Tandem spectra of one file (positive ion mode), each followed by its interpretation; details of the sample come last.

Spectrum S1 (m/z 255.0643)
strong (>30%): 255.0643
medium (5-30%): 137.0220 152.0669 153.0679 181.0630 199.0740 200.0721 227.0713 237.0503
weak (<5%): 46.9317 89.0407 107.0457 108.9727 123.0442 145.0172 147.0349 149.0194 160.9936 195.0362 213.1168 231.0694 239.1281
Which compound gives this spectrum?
Composition C15H11O4+; not identified further. Eluted at 4.8 min.

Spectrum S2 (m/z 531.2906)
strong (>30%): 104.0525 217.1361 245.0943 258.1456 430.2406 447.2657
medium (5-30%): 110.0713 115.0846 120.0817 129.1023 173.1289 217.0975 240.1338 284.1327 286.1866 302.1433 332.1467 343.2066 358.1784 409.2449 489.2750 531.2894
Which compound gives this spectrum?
Unassigned. Eluted at 3.9 min.

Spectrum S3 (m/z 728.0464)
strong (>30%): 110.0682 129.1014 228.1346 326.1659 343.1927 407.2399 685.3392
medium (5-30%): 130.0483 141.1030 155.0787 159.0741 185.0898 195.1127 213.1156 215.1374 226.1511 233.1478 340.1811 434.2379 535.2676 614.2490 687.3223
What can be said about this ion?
No annotation. Eluted at 4.1 min.

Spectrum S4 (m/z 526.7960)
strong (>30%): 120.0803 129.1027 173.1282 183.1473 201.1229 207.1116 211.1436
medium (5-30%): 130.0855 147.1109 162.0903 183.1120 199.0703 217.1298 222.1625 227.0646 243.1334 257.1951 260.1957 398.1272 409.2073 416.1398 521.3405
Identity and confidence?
Low-mass fragments fit 120.0803 C8H10N+. Often a marker: 120.0803 (phenylalanine immonium); isomers are possible. Eluted at 4.5 min.

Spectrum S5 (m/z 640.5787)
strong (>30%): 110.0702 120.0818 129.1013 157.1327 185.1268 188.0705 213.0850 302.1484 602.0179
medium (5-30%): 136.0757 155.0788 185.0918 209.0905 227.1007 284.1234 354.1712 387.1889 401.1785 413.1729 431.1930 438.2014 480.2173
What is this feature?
Low-mass fragments fit 136.0757 C8H10NO+, 110.0702 C5H8N3+. Often a marker: 136.0757 (tyrosine immonium), 110.0702 (histidine immonium); isomers are possible. Eluted at 4.3 min.

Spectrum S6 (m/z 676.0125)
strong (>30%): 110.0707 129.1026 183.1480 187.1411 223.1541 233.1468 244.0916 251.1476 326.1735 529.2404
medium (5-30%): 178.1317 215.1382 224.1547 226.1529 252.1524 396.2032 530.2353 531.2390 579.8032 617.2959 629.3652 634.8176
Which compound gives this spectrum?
Not annotated. Eluted at 4.3 min.

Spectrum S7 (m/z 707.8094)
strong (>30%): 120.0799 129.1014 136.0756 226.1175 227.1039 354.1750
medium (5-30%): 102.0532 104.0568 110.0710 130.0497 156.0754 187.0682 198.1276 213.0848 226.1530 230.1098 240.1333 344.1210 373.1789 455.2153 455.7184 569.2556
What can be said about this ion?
Low-mass fragments fit 156.0754 C6H10N3O2+, 136.0756 C8H10NO+, 130.0497 C5H8NO3+, 120.0799 C8H10N+. Often a marker: 136.0756 (tyrosine immonium), 120.0799 (phenylalanine immonium); isomers are possible. Eluted at 4.1 min.

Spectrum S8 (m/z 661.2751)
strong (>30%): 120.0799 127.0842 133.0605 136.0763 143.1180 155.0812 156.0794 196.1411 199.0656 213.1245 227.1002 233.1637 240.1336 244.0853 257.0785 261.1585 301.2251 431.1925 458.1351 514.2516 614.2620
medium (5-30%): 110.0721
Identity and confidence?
Low-mass fragments fit 156.0794 C11H10N+, 143.1180 C7H15N2O+, 120.0799 C8H10N+. Often a marker: 120.0799 (phenylalanine immonium); isomers are possible. Eluted at 4.2 min.

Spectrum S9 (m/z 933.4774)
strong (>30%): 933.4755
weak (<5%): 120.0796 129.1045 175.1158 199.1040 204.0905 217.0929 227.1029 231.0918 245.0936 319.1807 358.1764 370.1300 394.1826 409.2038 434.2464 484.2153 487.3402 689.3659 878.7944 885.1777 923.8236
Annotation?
Ion formula probably C46H65N10O11+. Another ion of the same compound would help confirm this. Eluted at 4.3 min.
Peak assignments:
  933.4755 = precursor
  120.0796 = C8H10N+

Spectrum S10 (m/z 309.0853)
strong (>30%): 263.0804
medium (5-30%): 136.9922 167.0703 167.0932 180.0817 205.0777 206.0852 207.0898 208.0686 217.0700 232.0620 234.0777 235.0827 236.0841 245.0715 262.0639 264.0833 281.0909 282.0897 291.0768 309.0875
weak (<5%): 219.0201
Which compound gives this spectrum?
[M+H]+ of C17H12N2O4, probably Flazin, O=C(O)c1cc2c([nH]c3ccccc32)c(-c2ccc(CO)o2)n1. Class: Harmala alkaloids. Eluted at 4.9 min.
Peak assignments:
  309.0875 = precursor
  291.0768 = C17H11N2O3+
  281.0909 = C16H13N2O3+
  263.0804 = C16H11N2O2+
  245.0715 = C16H9N2O+
  234.0777 = C15H10N2O+•
  207.0898 = C14H11N2+
Possible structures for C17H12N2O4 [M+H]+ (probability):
  Flazin, O=C(O)c1cc2c([nH]c3ccccc32)c(-c2ccc(CO)o2)n1 (0.77)
  something else (0.23)

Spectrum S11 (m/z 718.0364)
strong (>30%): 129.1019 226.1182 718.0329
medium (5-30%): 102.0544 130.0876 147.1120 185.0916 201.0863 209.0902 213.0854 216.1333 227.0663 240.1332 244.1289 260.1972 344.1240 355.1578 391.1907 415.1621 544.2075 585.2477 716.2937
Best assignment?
Low-mass fragments fit 147.1120 C6H15N2O2+, 102.0544 C4H8NO2+. Eluted at 3.8 min.

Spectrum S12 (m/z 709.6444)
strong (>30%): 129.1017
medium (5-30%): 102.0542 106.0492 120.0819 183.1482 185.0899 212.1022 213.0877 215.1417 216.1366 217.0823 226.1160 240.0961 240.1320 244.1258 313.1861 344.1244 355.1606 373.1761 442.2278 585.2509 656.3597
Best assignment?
Low-mass fragments fit 106.0492 C3H8NO3+, 102.0542 C4H8NO2+. Eluted at 3.8 min.

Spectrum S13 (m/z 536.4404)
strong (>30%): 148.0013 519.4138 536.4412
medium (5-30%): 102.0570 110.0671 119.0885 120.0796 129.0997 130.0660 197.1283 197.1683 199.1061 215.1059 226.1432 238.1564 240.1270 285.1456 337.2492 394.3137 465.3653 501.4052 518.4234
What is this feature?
Ion formula probably C31H58N3O4+. Eluted at 5.1 min.

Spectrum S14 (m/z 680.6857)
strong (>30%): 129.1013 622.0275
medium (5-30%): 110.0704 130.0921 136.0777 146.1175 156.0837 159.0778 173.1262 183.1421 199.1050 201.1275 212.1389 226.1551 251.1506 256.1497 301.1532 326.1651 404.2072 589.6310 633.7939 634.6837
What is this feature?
Low-mass fragments fit 146.1175 C7H16NO2+, 110.0704 C5H8N3+. Often a marker: 110.0704 (histidine immonium); isomers are possible. Eluted at 4.6 min.

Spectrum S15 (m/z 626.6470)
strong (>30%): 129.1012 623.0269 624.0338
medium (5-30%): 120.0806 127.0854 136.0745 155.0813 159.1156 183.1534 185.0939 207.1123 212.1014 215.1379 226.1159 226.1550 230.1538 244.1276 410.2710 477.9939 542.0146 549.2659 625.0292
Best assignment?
Low-mass fragments fit 159.1156 C12H15+, 120.0806 C8H10N+. Eluted at 4.5 min.

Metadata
Sample origin: Mus musculus
Acquired on: maXis
Study design: Control mouse dataset with aqueous (A) and organic (B) extraction fractions of numbered samples, plus chow, stool, control and QC samples. Runs are triplicate injections of each sample.
Preparation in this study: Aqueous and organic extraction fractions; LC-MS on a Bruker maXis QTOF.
This injection: extract: aqueous
Title: Mouse dataset
Tags: Mouse
